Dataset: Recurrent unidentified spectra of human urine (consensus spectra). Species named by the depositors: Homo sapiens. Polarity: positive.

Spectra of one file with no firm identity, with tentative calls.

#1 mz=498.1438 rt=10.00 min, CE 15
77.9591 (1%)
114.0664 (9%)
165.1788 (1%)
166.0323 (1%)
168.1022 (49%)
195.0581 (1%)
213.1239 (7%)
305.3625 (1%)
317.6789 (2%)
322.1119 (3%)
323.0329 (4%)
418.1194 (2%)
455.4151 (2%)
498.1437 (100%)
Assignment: Fragments with one fitting formula: 168.1022 C9H14NO2+, 114.0664 C4H8N3O+.

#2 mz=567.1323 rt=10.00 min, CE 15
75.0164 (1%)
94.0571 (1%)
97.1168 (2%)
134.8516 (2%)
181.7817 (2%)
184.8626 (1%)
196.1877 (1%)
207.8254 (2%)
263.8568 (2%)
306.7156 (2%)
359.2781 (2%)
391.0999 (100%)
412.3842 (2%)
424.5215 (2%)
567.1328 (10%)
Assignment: Precursor loses C6H8O6 to 391.0999. Candidate ion formulas, none certain: C18H32O18P+ (37% of fragment height).

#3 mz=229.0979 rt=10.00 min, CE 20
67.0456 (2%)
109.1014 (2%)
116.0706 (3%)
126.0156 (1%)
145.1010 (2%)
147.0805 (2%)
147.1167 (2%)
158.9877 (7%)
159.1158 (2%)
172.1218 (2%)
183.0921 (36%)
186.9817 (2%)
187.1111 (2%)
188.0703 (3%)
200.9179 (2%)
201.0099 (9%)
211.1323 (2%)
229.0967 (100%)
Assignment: Precursor loses CH2O2 to 183.0921. Candidate ion formulas, none certain: C13H13N2O2+ (38% of fragment height). Top candidate: [M+H]+ of C13H12N2O2. Under C13H13N2O2+: assigned ions: 188.0703 C11H10NO2+, 183.0921 C12H11N2+, 147.0805 C10H11O+, 145.1010 C11H13+.

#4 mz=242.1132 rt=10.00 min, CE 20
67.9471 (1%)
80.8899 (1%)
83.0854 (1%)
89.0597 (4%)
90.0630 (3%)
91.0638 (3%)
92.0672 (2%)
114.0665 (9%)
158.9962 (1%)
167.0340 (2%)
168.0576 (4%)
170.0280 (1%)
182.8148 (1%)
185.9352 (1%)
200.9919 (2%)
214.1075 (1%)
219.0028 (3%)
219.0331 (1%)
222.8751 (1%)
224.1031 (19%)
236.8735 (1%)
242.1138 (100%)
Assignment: Precursor loses H2O to 224.1031. Fragments with one fitting formula: 114.0665 C4H8N3O+, 89.0597 C4H9O2+, 83.0854 C6H11+. Candidate ion formulas, none certain: C10H16N3O4+ (41% of fragment height).

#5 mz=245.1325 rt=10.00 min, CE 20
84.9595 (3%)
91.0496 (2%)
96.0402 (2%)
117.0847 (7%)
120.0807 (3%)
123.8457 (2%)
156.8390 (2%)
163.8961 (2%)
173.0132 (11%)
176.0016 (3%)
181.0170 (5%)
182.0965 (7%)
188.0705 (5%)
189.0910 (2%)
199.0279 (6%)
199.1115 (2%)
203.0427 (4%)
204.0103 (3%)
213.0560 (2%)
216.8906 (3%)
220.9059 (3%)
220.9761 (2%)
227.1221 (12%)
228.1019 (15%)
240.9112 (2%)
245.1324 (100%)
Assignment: Precursor loses H2O to 227.1221.

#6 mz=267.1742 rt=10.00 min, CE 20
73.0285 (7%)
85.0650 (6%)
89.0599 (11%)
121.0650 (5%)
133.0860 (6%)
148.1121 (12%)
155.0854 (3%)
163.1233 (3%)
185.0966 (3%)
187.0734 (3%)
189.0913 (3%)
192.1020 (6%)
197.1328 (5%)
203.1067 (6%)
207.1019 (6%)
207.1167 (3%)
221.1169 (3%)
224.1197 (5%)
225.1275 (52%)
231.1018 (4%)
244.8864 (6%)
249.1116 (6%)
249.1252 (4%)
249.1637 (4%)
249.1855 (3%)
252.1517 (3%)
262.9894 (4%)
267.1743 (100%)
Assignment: Tentative composition C19H23O+. A better scan would help confirm this.

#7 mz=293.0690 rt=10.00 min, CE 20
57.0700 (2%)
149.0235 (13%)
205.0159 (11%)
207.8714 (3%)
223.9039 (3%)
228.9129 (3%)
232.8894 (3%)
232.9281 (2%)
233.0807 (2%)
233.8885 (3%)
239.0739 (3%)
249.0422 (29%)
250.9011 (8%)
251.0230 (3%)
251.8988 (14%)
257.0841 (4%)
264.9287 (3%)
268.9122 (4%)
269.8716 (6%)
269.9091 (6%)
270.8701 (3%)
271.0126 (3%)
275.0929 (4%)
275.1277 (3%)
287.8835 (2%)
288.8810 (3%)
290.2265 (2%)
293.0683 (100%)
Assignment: Precursor loses C3H6 to 251.0230. Fragments with one fitting formula: 57.0700 C4H9+.

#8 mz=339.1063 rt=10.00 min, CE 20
52.9212 (4%)
77.0268 (4%)
134.0276 (5%) <C4H8NO2S+>
153.9993 (6%) <C3H8NO2S2+ loss of C9H15NO3>
163.0750 (6%) <C10H11O2+ loss of C2H12N2O3S2>
178.2285 (9%)
181.1503 (3%)
195.0265 (4%)
213.7533 (4%)
218.0851 (100%) <C9H16NO3S+ loss of C3H7NO2S>
220.1007 (12%) <C9H18NO3S+ loss of C3H5NO2S>
224.1400 (4%)
236.0327 (5%)
241.0317 (54%) <C6H13N2O4S2+ loss of C6H10O>
248.1019 (3%)
264.7520 (5%)
274.0393 (5%)
327.0103 (3%)
Assignment: Tentatively CCCCCC(=O)NC(CSSCC(N)C(=O)O)C(=O)O (C12H22N2O5S2, [M+H]+). Class: Carboxylic acids and derivatives. Estimated probability 0.60.
Possible structures for C12H22N2O5S2 [M+H]+ (probability): 0.60 CCCCCC(=O)NC(CSSCC(N)C(=O)O)C(=O)O | 0.40 not listed
